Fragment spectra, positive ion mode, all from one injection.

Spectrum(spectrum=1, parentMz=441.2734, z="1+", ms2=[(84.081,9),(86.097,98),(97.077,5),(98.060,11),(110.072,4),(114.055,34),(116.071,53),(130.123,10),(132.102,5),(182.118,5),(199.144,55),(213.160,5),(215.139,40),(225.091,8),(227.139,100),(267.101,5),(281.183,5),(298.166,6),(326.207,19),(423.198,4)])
Fragments with one fitting formula: 132.102 C6H14NO2+, 130.123 C7H16NO+, 116.071 C5H10NO2+, 114.055 C5H8NO2+, 98.060 C5H8NO+, 86.097 C5H12N+, 84.081 C5H10N+. Often a marker: 86.097 (leucine or isoleucine immonium); isomers are possible. Ranked ion formulas (unconfirmed): C26H37N2O4+, score 0.12. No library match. It comes off at 4.3 min.

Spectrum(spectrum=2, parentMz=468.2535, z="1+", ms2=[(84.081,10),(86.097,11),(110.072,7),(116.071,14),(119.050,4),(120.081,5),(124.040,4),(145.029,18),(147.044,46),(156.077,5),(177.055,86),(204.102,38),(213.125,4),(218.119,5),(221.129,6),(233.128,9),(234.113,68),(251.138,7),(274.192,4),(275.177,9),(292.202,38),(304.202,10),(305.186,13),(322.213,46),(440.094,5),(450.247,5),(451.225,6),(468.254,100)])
Ranked ion formulas (unconfirmed): C23H38N3O5S+, score 0.59. The first would be C23H37N3O5S as [M+H]+. Assuming C23H38N3O5S+: assigned ions: 451.225 C23H35N2O5S+, 322.213 C17H28N3O3+, 305.186 C17H25N2O3+, 304.202 C17H26N3O2+, 292.202 C16H26N3O2+, 275.177 C16H23N2O2+, 274.192 C16H24N3O+, 251.138 C13H19N2O3+, 234.113 C13H16NO3+, 233.128 C13H17N2O2+, 221.129 C12H17N2O2+, 204.102 C12H14NO2+, 177.055 C10H9O3+, 156.077 C6H10N3O2+, 147.044 C9H7O2+, 145.029 C9H5O2+, 124.040 C6H6NO2+, 120.081 C8H10N+, 119.050 C8H7O+, 116.071 C5H10NO2+, 110.072 C5H8N3+, 86.097 C5H12N+, 84.081 C5H10N+. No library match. It comes off at 4.3 min.

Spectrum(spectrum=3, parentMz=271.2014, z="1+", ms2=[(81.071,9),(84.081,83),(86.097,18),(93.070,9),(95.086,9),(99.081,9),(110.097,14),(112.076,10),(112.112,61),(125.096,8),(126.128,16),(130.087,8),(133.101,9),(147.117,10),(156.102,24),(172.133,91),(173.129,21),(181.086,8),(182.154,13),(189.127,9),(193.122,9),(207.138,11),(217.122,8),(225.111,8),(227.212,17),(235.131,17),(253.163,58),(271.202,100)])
Ion formula probably C14H27N2O3+. A better scan would help confirm this. It comes off at 4.4 min.
Peaks:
271.202 precursor
227.212 C13H27N2O+
207.138 C13H19O2+
193.122 C12H17O2+
189.127 C13H17O+
182.154 C11H20NO+
173.129 C8H17N2O2+
172.133 C9H18NO2+
156.102 C8H14NO2+
147.117 C11H15+
133.101 C10H13+
130.087 C6H12NO2+
126.128 C8H16N+
125.096 C8H13O+
112.112 C7H14N+
112.076 C6H10NO+
110.097 C7H12N+
99.081 C6H11O+
95.086 C7H11+
93.070 C7H9+
86.097 C5H12N+
84.081 C5H10N+
81.071 C6H9+
Candidates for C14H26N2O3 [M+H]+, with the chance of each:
CC(C)CC(NC(C)C(=O)NC1CCCC1)C(=O)O (0.24)
CC(C)CC(NC(C)C(=O)N1CCCCC1)C(=O)O (0.10)
none of these (0.66)

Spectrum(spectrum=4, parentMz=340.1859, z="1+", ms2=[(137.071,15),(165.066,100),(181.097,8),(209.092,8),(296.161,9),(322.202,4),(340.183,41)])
Ion C16H26N3O5+, likely [M+H]+ of C16H25N3O5; structure open. Another ion of the same compound would help confirm this. It comes off at 4.5 min.
Peaks:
296.161 C14H22N3O4+
209.092 C10H13N2O3+
181.097 C9H13N2O2+
165.066 C8H9N2O2+
137.071 C7H9N2O+

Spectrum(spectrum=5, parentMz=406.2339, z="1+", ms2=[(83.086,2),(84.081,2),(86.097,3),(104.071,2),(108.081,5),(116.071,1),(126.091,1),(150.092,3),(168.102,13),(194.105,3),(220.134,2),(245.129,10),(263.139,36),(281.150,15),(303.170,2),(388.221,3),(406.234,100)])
Ranked ion formulas (unconfirmed): C21H32N3O5+, score 0.88. The first would be C21H31N3O5 as [M+H]+. Assuming C21H32N3O5+: main product ions: 303.170 C17H23N2O3+, 281.150 C14H21N2O4+, 263.139 C14H19N2O3+, 245.129 C14H17N2O2+, 220.134 C13H18NO2+, 168.102 C9H14NO2+, 150.092 C9H12NO+, 126.091 C7H12NO+, 116.071 C5H10NO2+, 108.081 C7H10N+, 104.071 C4H10NO2+, 86.097 C5H12N+, 84.081 C5H10N+, 83.086 C6H11+. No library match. It comes off at 4.5 min.

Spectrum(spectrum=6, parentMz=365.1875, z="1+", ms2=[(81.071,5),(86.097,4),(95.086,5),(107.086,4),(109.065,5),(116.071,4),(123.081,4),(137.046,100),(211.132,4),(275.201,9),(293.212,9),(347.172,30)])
Fragments with one fitting formula: 137.046 C5H5N4O+, 81.071 C6H9+. Formula: undetermined. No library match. It comes off at 4.5 min.

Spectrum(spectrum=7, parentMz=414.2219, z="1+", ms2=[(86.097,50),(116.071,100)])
Ion C19H32N3O7+, likely [M+H]+ of C19H31N3O7; structure open. It comes off at 4.6 min.
Peaks:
116.071 C5H10NO2+
86.097 C5H12N+

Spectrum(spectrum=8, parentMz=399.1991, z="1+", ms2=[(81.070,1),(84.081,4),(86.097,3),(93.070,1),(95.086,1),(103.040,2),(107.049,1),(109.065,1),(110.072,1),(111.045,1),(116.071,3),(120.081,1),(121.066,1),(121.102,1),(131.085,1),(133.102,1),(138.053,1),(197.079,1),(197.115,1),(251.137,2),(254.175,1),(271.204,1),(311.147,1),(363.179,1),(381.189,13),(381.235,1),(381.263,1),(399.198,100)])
Neutral losses: H2O to 381.189. Fragments with one fitting formula: 133.102 C10H13+, 131.085 C10H11+, 121.102 C9H13+, 121.066 C8H9O+, 120.081 C8H10N+, 116.071 C5H10NO2+, 111.045 C6H7O2+, 109.065 C7H9O+, 107.049 C7H7O+, 103.040 C4H7O3+, 95.086 C7H11+, 93.070 C7H9+, 86.097 C5H12N+, 84.081 C5H10N+, 81.070 C6H9+. Often a marker: 86.097 (leucine or isoleucine immonium), 84.081 (lysine or pipecolate immonium); isomers are possible. Formula: undetermined. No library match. It comes off at 4.6 min.

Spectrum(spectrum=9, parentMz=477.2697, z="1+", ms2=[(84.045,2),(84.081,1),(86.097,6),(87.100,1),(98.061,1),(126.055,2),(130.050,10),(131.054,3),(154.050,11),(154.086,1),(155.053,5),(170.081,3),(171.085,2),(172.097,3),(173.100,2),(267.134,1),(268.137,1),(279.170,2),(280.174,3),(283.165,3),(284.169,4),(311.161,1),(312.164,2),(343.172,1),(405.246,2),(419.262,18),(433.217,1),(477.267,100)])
Fragments with one fitting formula: 172.097 C8H14NO3+, 154.050 C7H8NO3+, 130.050 C5H8NO3+, 126.055 C6H8NO2+, 98.061 C5H8NO+, 86.097 C5H12N+, 84.081 C5H10N+, 84.045 C4H6NO+. Often a marker: 86.097 (leucine or isoleucine immonium); isomers are possible. Formula: undetermined. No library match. It comes off at 5.3 min.

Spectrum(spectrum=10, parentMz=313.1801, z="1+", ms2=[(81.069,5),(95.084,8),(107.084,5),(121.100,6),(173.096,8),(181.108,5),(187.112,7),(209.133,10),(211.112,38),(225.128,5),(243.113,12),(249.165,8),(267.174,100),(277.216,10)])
Ion formula probably C20H25O3+. This spectrum alone may not be enough to confirm it. It comes off at 5.5 min.
Peaks:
267.174 C19H23O+
249.165 C19H21+
225.128 C16H17O+
211.112 C15H15O+
209.133 C16H17+
187.112 C13H15O+
173.096 C12H13O+

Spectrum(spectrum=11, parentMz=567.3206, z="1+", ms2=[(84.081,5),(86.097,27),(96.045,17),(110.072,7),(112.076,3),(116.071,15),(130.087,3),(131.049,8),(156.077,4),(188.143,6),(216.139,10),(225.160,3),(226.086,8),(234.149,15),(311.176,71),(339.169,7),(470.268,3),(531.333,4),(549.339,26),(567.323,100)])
Fragments with one fitting formula: 156.077 C6H10N3O2+, 116.071 C5H10NO2+, 96.045 C5H6NO+, 86.097 C5H12N+, 84.081 C5H10N+. Often a marker: 86.097 (leucine or isoleucine immonium); isomers are possible. Formula: undetermined. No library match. It comes off at 5.7 min.

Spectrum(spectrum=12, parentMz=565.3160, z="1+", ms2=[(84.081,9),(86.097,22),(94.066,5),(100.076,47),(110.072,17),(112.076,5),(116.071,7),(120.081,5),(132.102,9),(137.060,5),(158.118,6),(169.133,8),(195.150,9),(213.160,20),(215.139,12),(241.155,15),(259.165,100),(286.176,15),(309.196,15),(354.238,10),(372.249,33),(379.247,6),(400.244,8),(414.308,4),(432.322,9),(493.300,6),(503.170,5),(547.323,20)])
Fragments with one fitting formula: 158.118 C8H16NO2+, 132.102 C6H14NO2+, 116.071 C5H10NO2+, 100.076 C5H10NO+, 94.066 C6H8N+, 86.097 C5H12N+, 84.081 C5H10N+. Often a marker: 86.097 (leucine or isoleucine immonium); isomers are possible. Formula: undetermined. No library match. It comes off at 5.7 min.

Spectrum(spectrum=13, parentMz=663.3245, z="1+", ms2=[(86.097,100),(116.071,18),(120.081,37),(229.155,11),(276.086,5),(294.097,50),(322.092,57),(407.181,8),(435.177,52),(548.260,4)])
Fragments with one fitting formula: 120.081 C8H10N+, 116.071 C5H10NO2+, 86.097 C5H12N+. Often a marker: 120.081 (phenylalanine immonium), 86.097 (leucine or isoleucine immonium); isomers are possible. Formula: undetermined. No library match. It comes off at 5.8 min.

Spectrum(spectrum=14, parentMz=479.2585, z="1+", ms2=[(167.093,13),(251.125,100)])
Fragments with one fitting formula: 167.093 C7H11N4O+. Ranked ion formulas (unconfirmed): C21H32N10NaO2+, score 0.08. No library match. It comes off at 5.9 min.

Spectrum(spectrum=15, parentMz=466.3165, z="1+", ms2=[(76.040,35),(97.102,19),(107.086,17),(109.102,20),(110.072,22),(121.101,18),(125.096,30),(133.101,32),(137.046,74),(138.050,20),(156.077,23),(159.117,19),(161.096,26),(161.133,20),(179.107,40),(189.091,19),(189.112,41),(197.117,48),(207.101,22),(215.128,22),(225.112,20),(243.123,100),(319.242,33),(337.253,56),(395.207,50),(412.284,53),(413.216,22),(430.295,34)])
[M+H]+ of C26H43NO6; best candidate, uncertain: glycohyocholic acid, CC(CCC(=O)NCC(=O)O)C1CCC2C3C(O)C(O)C4CC(O)CCC4(C)C3CCC12C. Likely class: Steroids and steroid derivatives. A better scan would help confirm this. It comes off at 5.9 min.
Peaks:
430.295 C26H40NO4+
412.284 C26H38NO3+
337.253 C24H33O+
319.242 C24H31+
243.123 C12H19O5+
225.112 C12H17O4+
215.128 C11H19O4+
207.101 C12H15O3+
197.117 C11H17O3+
189.112 C9H17O4+
189.091 C12H13O2+
179.107 C11H15O2+
161.133 C12H17+
161.096 C11H13O+
159.117 C12H15+
133.101 C10H13+
125.096 C8H13O+
121.101 C9H13+
109.102 C8H13+
107.086 C8H11+
97.102 C7H13+
76.040 C2H6NO2+
Candidates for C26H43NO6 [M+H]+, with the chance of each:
glycohyocholic acid, CC(CCC(=O)NCC(=O)O)C1CCC2C3C(O)C(O)C4CC(O)CCC4(C)C3CCC12C (0.59)
none of these (0.41)

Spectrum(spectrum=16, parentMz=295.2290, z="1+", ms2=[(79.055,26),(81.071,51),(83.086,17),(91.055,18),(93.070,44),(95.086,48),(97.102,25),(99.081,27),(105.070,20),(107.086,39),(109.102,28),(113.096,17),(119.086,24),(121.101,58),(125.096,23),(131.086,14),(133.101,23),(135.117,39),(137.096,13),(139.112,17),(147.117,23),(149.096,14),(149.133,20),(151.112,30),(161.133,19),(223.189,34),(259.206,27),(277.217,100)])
Ion formula probably C18H31O3+. It comes off at 6.0 min.
Peaks:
277.217 C18H29O2+
259.206 C18H27O+
161.133 C12H17+
151.112 C10H15O+
149.133 C11H17+
149.096 C10H13O+
147.117 C11H15+
139.112 C9H15O+
137.096 C9H13O+
135.117 C10H15+
133.101 C10H13+
131.086 C10H11+
125.096 C8H13O+
121.101 C9H13+
119.086 C9H11+
113.096 C7H13O+
109.102 C8H13+
107.086 C8H11+
105.070 C8H9+
99.081 C6H11O+
97.102 C7H13+
95.086 C7H11+
93.070 C7H9+
91.055 C7H7+
83.086 C6H11+
81.071 C6H9+
79.055 C6H7+

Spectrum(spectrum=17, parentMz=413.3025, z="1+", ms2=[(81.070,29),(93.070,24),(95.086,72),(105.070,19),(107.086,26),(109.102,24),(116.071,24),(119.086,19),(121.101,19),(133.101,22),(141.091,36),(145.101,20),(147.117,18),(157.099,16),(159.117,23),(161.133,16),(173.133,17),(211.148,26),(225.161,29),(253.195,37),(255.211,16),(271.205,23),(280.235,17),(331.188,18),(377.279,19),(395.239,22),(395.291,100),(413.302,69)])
Fragments with one fitting formula: 173.133 C13H17+, 161.133 C12H17+, 159.117 C12H15+, 147.117 C11H15+, 145.101 C11H13+, 141.091 C8H13O2+, 133.101 C10H13+, 121.101 C9H13+, 119.086 C9H11+, 116.071 C5H10NO2+, 109.102 C8H13+, 107.086 C8H11+, 105.070 C8H9+, 95.086 C7H11+, 93.070 C7H9+, 81.070 C6H9+. Ranked ion formulas (unconfirmed): C22H41N2O5+, score 0.27. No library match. It comes off at 6.1 min.

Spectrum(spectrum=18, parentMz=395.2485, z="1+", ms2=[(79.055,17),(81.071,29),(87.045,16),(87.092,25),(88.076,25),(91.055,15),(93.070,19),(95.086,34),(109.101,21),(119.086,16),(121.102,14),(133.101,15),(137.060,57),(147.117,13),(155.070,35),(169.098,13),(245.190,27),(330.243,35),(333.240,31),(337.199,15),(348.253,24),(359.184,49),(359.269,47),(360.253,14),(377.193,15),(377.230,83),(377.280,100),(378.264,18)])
Fragments with one fitting formula: 155.070 C8H11O3+, 147.117 C11H15+, 133.101 C10H13+, 121.102 C9H13+, 119.086 C9H11+, 109.101 C8H13+, 95.086 C7H11+, 93.070 C7H9+, 91.055 C7H7+, 88.076 C4H10NO+, 87.092 C4H11N2+, 87.045 C4H7O2+, 81.071 C6H9+, 79.055 C6H7+. Formula: undetermined. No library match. It comes off at 6.4 min.

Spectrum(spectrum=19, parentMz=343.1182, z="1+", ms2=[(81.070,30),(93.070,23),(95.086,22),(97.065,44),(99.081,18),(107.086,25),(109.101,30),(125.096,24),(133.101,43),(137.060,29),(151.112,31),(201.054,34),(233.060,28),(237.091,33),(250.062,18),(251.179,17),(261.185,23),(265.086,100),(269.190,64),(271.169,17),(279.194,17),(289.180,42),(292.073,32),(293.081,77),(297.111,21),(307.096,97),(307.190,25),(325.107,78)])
Tentatively Decarboxylated 8,5'-diferulic acid, COc1cc(C=Cc2cc(C=CC(=O)O)cc(OC)c2O)ccc1O or a related isomer (C19H18O6, [M+H]+). It comes off at 6.5 min.
Peaks:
325.107 C19H17O5+
307.096 C19H15O4+
297.111 C18H17O4+
293.081 C18H13O4+
292.073 C18H12O4+•
265.086 C17H13O3+
250.062 C16H10O3+•
237.091 C16H13O2+
233.060 C16H9O2+
201.054 C12H9O3+
137.060 C8H9O2+
133.101 C10H13+
125.096 C8H13O+
109.101 C8H13+
107.086 C8H11+
99.081 C6H11O+
97.065 C6H9O+
95.086 C7H11+
93.070 C7H9+
81.070 C6H9+
Candidates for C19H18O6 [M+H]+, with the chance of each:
Decarboxylated 8,5'-diferulic acid, COc1cc(C=Cc2cc(C=CC(=O)O)cc(OC)c2O)ccc1O (0.19)
COc1cc(C=Cc2cc(O)c(OC)cc2C=CC(=O)O)ccc1O (0.09)
COc1cc(O)c(C=CC(=O)O)c(C=Cc2ccc(OC)c(O)c2)c1 (0.06)
none of these (0.66)

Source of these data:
Species: Mus musculus
MS platform: Q Exactive
Study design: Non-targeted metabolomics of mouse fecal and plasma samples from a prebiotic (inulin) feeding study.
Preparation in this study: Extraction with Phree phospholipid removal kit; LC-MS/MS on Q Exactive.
Extract: Phree phospholipid removal kit
Treatment: inulin prebiotic
Material: feces
Study: Plasma and Fecal Samples
Keywords: metabolomics, plasma
MassIVE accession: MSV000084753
